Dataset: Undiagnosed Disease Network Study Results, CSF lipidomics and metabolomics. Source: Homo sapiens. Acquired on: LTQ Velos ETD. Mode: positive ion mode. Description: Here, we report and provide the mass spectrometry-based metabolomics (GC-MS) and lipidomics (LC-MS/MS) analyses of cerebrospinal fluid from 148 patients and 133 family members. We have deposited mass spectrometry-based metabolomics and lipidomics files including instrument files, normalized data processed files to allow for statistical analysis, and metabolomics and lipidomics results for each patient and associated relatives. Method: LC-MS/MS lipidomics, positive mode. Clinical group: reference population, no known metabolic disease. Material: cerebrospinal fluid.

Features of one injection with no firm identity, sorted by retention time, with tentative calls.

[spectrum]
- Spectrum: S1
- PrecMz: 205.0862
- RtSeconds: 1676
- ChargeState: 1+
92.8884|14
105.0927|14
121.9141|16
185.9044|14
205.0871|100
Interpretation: Ion formula probably C12H13O3+.

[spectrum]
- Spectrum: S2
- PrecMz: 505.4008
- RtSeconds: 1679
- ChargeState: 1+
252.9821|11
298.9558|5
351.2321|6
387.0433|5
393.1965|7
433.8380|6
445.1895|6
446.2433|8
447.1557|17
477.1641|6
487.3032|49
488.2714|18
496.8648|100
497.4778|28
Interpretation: Ion formula probably C30H53N2O4+. This scan alone may not settle the call. Much of the strong signal is not assigned to this ion.

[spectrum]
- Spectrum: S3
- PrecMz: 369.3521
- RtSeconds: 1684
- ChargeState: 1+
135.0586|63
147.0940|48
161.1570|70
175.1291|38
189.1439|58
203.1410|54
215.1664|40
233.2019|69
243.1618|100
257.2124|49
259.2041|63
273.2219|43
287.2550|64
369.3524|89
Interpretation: The ion is C27H45+. This scan alone may not settle the call. Much of the strong signal is not assigned to this ion.

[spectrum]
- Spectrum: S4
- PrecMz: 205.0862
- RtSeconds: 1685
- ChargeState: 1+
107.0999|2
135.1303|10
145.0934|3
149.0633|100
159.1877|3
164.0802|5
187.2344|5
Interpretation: Ion formula probably C12H13O3+. Much of the strong signal is not assigned to this ion.

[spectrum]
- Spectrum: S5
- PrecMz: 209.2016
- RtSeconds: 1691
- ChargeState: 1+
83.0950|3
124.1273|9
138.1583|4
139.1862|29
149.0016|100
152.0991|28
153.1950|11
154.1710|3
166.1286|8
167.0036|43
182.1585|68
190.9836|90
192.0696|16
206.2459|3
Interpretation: The ion is C13H25N2+. This scan alone may not settle the call. Much of the strong signal is not assigned to this ion.

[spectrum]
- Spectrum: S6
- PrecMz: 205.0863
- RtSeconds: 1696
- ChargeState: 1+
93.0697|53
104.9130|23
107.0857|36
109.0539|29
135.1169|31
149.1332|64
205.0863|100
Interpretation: Ion formula probably C12H13O3+. This scan alone may not settle the call.

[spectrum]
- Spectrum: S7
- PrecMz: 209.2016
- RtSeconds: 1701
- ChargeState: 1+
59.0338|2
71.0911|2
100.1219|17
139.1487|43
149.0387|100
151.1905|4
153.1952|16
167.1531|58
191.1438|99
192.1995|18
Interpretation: The ion is C13H25N2+. This scan alone may not settle the call.

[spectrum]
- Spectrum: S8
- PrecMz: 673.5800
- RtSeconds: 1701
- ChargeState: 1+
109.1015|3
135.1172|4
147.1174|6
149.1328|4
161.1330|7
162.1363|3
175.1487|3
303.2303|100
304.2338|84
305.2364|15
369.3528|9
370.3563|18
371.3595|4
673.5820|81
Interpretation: Fragments with one fitting formula: 161.1330 C12H17+, 147.1174 C11H15+.

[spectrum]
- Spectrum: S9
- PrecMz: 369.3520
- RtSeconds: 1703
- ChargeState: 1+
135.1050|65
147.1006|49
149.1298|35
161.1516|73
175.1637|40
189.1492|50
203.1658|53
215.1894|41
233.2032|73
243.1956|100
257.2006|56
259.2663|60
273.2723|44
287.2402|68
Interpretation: The ion is C27H45+. This scan alone may not settle the call. Much of the strong signal is not assigned to this ion.

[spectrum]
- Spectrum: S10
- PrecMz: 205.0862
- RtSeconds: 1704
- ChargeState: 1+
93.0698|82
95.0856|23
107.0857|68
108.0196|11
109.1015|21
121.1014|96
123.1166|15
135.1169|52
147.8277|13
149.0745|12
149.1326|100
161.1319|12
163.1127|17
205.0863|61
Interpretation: The ion is C12H13O3+.

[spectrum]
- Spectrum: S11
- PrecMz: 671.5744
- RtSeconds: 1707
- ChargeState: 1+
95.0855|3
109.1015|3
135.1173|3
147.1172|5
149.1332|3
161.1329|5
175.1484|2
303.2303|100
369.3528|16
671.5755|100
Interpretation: Tentatively the lipid CE 18:2 (C45H76O2, [M+Na]+). Estimated probability 0.58.
Annotated peaks: 671.5755 = C45H76NaO2+ (precursor) | 369.3528 = C27H45+ | 303.2303 = C18H32NaO2+ | 161.1329 = C12H17+ | 147.1172 = C11H15+

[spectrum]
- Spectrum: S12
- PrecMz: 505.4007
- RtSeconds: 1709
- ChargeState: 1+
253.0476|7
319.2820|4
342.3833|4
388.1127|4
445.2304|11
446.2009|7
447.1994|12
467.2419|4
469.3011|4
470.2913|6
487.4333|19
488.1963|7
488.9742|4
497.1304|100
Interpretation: Ion formula probably C30H53N2O4+. This scan alone may not settle the call. Much of the strong signal is not assigned to this ion.

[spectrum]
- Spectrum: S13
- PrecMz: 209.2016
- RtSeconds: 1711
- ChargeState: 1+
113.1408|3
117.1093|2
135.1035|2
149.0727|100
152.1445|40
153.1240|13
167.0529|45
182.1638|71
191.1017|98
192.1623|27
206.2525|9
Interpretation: The ion is C13H25N2+. This scan alone may not settle the call.

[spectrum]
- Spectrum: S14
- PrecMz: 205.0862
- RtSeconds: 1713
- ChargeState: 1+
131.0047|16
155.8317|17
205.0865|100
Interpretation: Ion formula probably C12H13O3+. This scan alone may not settle the call.

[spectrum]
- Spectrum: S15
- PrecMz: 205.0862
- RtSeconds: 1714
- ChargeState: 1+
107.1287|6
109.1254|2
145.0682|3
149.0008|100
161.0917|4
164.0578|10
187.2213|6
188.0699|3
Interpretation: Ion formula probably C12H13O3+. Much of the strong signal is not assigned to this ion.

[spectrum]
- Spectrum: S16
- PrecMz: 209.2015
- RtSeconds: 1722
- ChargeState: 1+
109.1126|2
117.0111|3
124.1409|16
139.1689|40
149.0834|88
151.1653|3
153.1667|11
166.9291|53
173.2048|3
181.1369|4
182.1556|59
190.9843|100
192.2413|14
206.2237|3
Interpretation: The ion is C13H25N2+. This scan alone may not settle the call. Much of the strong signal is not assigned to this ion.

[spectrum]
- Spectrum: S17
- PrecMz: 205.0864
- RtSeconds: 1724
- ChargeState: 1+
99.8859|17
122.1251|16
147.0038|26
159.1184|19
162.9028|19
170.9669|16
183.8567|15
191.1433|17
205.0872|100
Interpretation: Ion formula probably C12H13O3+. This scan alone may not settle the call.

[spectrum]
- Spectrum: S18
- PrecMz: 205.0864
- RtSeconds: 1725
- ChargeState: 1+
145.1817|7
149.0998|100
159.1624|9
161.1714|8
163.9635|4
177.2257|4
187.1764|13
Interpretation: The ion is C12H13O3+. This scan alone may not settle the call. Much of the strong signal is not assigned to this ion.

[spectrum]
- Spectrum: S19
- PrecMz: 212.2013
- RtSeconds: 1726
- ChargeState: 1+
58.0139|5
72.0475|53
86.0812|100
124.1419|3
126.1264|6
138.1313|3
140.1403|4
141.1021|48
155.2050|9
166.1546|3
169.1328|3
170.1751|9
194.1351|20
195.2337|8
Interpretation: Ion formula probably C13H26NO+. Much of the strong signal is not assigned to this ion.

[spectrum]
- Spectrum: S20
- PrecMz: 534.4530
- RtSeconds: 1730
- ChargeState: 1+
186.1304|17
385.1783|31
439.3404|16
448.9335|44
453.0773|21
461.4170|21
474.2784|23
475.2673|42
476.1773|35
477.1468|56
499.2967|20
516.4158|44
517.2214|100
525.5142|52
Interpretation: Ion formula probably C33H60NO4+. This scan alone may not settle the call.

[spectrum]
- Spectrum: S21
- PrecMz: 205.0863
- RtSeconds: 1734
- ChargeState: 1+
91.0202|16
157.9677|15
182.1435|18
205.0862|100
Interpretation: Ion formula probably C12H13O3+.

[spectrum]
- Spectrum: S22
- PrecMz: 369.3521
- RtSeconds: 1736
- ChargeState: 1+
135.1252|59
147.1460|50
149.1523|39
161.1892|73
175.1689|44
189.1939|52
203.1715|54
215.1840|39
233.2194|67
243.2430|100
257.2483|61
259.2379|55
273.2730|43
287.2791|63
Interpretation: Ion formula probably C27H45+. This scan alone may not settle the call. Much of the strong signal is not assigned to this ion.

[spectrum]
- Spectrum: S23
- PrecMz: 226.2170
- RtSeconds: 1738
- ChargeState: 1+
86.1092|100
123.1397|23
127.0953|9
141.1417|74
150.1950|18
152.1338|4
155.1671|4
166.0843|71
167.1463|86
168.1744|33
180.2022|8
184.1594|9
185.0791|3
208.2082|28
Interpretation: Ion formula probably C14H28NO+. This scan alone may not settle the call.

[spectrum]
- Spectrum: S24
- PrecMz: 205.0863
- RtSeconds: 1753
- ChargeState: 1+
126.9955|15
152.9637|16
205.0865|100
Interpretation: Ion formula probably C12H13O3+. This scan alone may not settle the call.

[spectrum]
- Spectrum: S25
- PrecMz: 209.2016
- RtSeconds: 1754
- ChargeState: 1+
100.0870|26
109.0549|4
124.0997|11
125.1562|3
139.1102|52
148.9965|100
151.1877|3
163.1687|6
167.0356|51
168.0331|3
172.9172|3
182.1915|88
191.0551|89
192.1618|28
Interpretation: The ion is C13H25N2+. This scan alone may not settle the call.

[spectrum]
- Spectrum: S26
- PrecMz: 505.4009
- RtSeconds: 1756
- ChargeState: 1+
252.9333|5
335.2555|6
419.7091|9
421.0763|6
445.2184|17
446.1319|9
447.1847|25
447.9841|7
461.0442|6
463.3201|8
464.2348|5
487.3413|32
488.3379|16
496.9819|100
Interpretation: Ion formula probably C30H53N2O4+. This scan alone may not settle the call. Much of the strong signal is not assigned to this ion.

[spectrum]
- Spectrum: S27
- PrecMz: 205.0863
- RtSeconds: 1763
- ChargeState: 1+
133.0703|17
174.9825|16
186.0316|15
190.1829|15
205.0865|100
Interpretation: Ion formula probably C12H13O3+.

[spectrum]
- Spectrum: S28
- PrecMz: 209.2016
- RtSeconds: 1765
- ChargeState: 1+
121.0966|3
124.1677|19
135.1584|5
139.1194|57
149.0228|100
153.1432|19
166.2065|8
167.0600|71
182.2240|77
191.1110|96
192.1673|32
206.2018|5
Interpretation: Likely siloxane background ion. This scan alone may not settle the call. Estimated probability 0.87.

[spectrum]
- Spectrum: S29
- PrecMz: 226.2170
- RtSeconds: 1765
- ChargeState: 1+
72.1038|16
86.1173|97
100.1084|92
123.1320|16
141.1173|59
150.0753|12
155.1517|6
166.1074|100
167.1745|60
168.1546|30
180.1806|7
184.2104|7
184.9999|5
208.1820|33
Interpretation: Ion formula probably C14H28NO+. This scan alone may not settle the call. Much of the strong signal is not assigned to this ion.
